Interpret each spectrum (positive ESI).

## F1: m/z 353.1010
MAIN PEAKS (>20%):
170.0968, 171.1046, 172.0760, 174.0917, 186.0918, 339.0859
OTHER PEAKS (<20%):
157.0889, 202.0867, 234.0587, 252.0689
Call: Probably not a sample metabolite as such: calcium adduct ion, CaC11H24N3O5Cl+. Elutes at 12.7 min.

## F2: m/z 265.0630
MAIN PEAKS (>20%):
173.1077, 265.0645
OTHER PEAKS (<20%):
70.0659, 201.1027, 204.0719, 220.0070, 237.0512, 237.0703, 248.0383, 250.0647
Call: By mass alone: 173.1077 C11H13N2+, 70.0659 C4H8N+. Elutes at 12.6 min.

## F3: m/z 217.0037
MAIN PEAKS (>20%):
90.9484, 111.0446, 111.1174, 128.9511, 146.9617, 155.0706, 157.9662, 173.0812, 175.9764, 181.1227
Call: Reads as inorganic or metal-containing ion. Elutes at 11.9 min.

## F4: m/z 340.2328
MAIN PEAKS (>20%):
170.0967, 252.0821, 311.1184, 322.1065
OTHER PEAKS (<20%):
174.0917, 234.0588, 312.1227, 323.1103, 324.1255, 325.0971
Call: Not annotated. Elutes at 12.6 min.

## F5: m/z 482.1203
MAIN PEAKS (>20%):
202.0689 [C12H12NS+], 236.0380, 253.0644, 323.1547 [C23H19N2+], 338.1777, 357.0820 [C14H19N3O4S2+•], 402.1399, 433.1478 [C24H23N3O3S+•], 438.0704
OTHER PEAKS (<20%):
337.1705
Call: Ion C24H24N3O4S2+, likely [M+H]+ of C24H23N3O4S2; structure open. Elutes at 12.7 min.

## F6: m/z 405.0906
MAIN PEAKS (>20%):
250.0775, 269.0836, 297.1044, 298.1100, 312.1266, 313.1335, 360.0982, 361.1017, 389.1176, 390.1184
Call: Mass differences fit CO2 to 361.1017. Elutes at 12.7 min.

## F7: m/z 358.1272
MAIN PEAKS (>20%):
157.0890 [C11H11N+•], 170.0968, 171.1045, 172.0761 [C11H10NO+], 174.0917, 236.0745, 237.0589, 252.0694, 343.1039, 358.1279 [C14H25KNO7+ (precursor)]
Call: Ion formula probably C14H25KNO7+. Another ion of the same compound would help confirm this. Elutes at 12.0 min.

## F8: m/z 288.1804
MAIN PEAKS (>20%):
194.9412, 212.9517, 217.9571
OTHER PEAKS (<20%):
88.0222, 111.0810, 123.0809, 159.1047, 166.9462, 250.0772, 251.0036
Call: By mass alone: 123.0809 C8H11O+, 111.0810 C7H11O+. Elutes at 13.4 min.

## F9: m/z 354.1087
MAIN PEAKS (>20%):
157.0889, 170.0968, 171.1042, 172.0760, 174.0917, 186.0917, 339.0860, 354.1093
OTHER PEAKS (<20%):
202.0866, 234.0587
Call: Probably not a sample metabolite as such: calcium adduct ion, CaC18H22N2OS+. Elutes at 12.7 min.

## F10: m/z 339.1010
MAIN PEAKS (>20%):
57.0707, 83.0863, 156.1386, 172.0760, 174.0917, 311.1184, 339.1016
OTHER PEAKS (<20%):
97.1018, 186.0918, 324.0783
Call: Candidate ion formulas, none certain: C15H19N2O5S+ 0.43. By mass alone: 97.1018 C7H13+, 83.0863 C6H11+, 57.0707 C4H9+. Elutes at 11.9 min.

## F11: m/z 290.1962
MAIN PEAKS (>20%):
95.0862 [C7H11+], 97.0655 [C6H9O+], 101.0604 [C5H9O2+], 109.1017 [C8H13+], 123.0809 [C8H11O+], 140.0926, 155.1069 [C9H15O2+], 169.0910
OTHER PEAKS (<20%):
99.0447 [C5H7O2+], 137.0965 [C9H13O+]
Call: Ion formula probably C14H28NO5+. Another ion of the same compound would help confirm this. Elutes at 11.9 min.

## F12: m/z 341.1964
MAIN PEAKS (>20%):
57.0707 [C4H9+], 97.0655 [C6H9O+], 99.0083 [C4H3O3+], 109.0654 [C7H9O+], 117.0188 [C4H5O4+], 123.0809 [C8H11O+], 298.1098, 312.1204, 313.1340, 326.1021
Call: Ion formula C18H29O6+; adduct and structure open. Elutes at 11.9 min.

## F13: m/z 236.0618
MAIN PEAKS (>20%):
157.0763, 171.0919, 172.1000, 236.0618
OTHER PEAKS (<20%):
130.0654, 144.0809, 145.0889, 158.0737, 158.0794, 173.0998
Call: By mass alone: 157.0763 C10H9N2+. Elutes at 12.6 min.

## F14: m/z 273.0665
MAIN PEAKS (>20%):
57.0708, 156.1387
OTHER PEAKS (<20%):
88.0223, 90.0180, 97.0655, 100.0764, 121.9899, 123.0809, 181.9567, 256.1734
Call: Ion formula probably C12H14N2NaO2S+. Another ion of the same compound would help confirm this. Some main peaks are unassigned, so the spectrum may be mixed. Elutes at 13.4 min.

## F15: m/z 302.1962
MAIN PEAKS (>20%):
97.0655 [C6H9O+], 113.0603 [C6H9O2+], 123.0809 [C8H11O+], 137.0965 [C9H13O+], 169.0871 [C9H13O3+], 209.1178 [C12H17O3+ (loss of C3H11NO2)], 240.2327, 241.2361
OTHER PEAKS (<20%):
99.0448 [C5H7O2+], 121.1017 [C9H13+]
Call: Ion C15H28NO5+, likely [M+NH4]+ of C15H24O5; structure open. Elutes at 12.0 min.

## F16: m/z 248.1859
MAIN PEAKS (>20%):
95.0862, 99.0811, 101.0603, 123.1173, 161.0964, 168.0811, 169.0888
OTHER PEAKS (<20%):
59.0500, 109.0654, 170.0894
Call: Ion formula probably C12H26NO4+. Some main peaks are unassigned, so the spectrum may be mixed. Elutes at 11.9 min.

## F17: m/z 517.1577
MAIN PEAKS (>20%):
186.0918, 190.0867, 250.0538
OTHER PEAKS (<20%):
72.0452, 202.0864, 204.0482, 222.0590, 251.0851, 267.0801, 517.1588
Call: By mass alone: 72.0452 C3H6NO+. Elutes at 12.6 min.

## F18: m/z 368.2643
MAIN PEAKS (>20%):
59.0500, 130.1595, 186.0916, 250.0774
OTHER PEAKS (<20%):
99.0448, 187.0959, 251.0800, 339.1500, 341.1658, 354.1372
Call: By mass alone: 130.1595 C8H20N+, 99.0448 C5H7O2+, 59.0500 C3H7O+. Elutes at 12.7 min.

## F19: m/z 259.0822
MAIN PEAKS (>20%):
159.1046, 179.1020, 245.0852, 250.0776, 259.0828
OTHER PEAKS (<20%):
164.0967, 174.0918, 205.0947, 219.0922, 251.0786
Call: No confident match or formula. Elutes at 12.6 min.

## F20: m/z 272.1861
MAIN PEAKS (>20%):
95.0863 [C7H11+], 97.0655 [C6H9O+], 99.0448 [C5H7O2+], 101.0604 [C5H9O2+], 109.1018 [C8H13+], 123.0809 [C8H11O+], 167.9940
OTHER PEAKS (<20%):
113.0602 [C6H9O2+], 137.0965 [C9H13O+], 254.0304
Call: Ion C14H26NO4+, likely [M+NH4]+ of C14H22O4; structure open. Elutes at 11.9 min.

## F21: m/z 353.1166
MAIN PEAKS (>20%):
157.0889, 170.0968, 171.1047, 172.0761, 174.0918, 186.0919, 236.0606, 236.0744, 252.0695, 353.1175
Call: Probably not a sample metabolite as such: calcium adduct ion, CaC12H26N2O5Cl+. Elutes at 11.9 min.

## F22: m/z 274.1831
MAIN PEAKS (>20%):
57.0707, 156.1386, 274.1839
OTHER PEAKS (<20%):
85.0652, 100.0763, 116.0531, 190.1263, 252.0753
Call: Candidate ion formulas, none certain: C14H28NO2S+ 0.71. The first would be C14H27NO2S as [M+H]+. Assuming C14H28NO2S+: peaks explained: 190.1263 C9H20NOS+, 156.1386 C9H18NO+, 116.0531 C5H10NS+, 100.0763 C5H10NO+, 57.0707 C4H9+. Elutes at 12.6 min.

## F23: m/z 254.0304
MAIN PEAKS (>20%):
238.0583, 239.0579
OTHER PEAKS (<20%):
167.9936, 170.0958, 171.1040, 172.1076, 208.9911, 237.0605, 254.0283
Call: Ion formula C11H12NO2S2+; adduct and structure open. A better scan would help confirm this. Elutes at 11.8 min.

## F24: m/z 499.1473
MAIN PEAKS (>20%):
375.1161, 419.1668 [C24H25N3O2S+•], 420.1688
OTHER PEAKS (<20%):
250.0773 [C12H14N2O2S+•], 265.0881 [C17H13O3+], 374.1090, 376.1221, 390.1277 [C22H20N3O2S+], 404.1427, 418.1591 [C24H24N3O2S+ (loss of H3NO2S)]
Call: Ion formula probably C24H27N4O4S2+. Another ion of the same compound would help confirm this. Elutes at 12.7 min.

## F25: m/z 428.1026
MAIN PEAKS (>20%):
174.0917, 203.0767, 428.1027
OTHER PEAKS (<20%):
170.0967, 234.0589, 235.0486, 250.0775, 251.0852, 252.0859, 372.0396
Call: Unassigned. Elutes at 13.4 min.

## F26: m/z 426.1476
MAIN PEAKS (>20%):
236.0617 [C11H12N2O2S+•], 250.0774 [C12H14N2O2S+•], 251.0853 [C12H15N2O2S+]
OTHER PEAKS (<20%):
130.0655 [C9H8N+], 158.0603 [C10H8NO+], 171.1048, 186.0918 [C12H12NO+], 252.0861, 353.1012, 362.0652
Call: Ion C22H24N3O4S+, likely [M+H]+ of C22H23N3O4S; structure open. Elutes at 12.6 min.

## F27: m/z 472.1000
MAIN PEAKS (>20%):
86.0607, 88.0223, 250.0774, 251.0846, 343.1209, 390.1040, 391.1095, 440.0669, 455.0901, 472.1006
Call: Reads as metal adduct ion. Elutes at 13.4 min.

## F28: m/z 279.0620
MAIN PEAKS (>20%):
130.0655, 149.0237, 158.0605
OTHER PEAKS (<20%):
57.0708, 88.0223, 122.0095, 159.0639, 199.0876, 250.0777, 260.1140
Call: Candidate ion formulas, none certain: C12H11N2O6+ 0.72. The first would be C12H10N2O6 as [M+H]+. Assuming C12H11N2O6+: assigned ions: 158.0605 C10H8NO+, 149.0237 C8H5O3+, 130.0655 C9H8N+. Elutes at 12.0 min.

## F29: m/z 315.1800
MAIN PEAKS (>20%):
97.0655 [C6H9O+], 101.0603 [C5H9O2+], 109.0654 [C7H9O+], 111.0446 [C6H7O2+], 111.0810 [C7H11O+], 113.0602 [C6H9O2+], 115.0759 [C6H11O2+], 121.1016 [C9H13+], 123.0810 [C8H11O+], 169.0864 [C9H13O3+]
Call: Ion formula probably C16H27O6+. Elutes at 12.0 min.

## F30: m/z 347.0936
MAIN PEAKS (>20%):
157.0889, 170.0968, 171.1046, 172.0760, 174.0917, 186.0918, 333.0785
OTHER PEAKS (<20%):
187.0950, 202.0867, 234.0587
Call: Not annotated. Elutes at 12.6 min.

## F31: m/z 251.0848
MAIN PEAKS (>20%):
236.0618 [C11H12N2O2S+•], 251.0851 [C12H15N2O2S+ (precursor)]
OTHER PEAKS (<20%):
157.0763, 170.0968, 171.0915, 171.1043, 172.0996, 237.0619
Call: [M+H]+ of C12H14N2O2S, probably Dansylamide, CN(C)c1cccc2c(S(N)(=O)=O)cccc12. Class: Naphthalenes. Elutes at 12.6 min.
Chance of each structure for C12H14N2O2S [M+H]+: Dansylamide, CN(C)c1cccc2c(S(N)(=O)=O)cccc12: 78%; not listed: 22%

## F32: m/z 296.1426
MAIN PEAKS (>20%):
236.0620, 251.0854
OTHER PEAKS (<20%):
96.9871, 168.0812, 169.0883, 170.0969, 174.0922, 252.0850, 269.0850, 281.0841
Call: Candidate ion formulas, none certain: C14H22N3O2S+ 0.09. Mass differences fit C2H7N to 251.0854. Elutes at 12.6 min.

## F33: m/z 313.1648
MAIN PEAKS (>20%):
95.0863 [C7H11+], 97.0655 [C6H9O+], 99.0447 [C5H7O2+], 109.0653 [C7H9O+], 113.0603 [C6H9O2+], 121.1017 [C9H13+], 123.0809 [C8H11O+], 137.0963 [C9H13O+], 169.0864 [C9H13O3+], 250.1187
Call: Ion C16H25O6+, likely [M+H]+ of C16H24O6; structure open. Elutes at 11.9 min.

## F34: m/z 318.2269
MAIN PEAKS (>20%):
88.0222, 95.0863 [C7H11+], 97.0655 [C6H9O+], 99.0447 [C5H7O2+], 101.0603 [C5H9O2+], 109.1016 [C8H13+], 111.0810 [C7H11O+], 113.0603 [C6H9O2+], 115.0759 [C6H11O2+], 123.0810 [C8H11O+]
Call: Ion formula probably C16H32NO5+. Elutes at 13.5 min.

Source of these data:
Source given for the study: environmental samples
Sample: material: fracking fluid; method: amino acid targeted analysis
Dataset: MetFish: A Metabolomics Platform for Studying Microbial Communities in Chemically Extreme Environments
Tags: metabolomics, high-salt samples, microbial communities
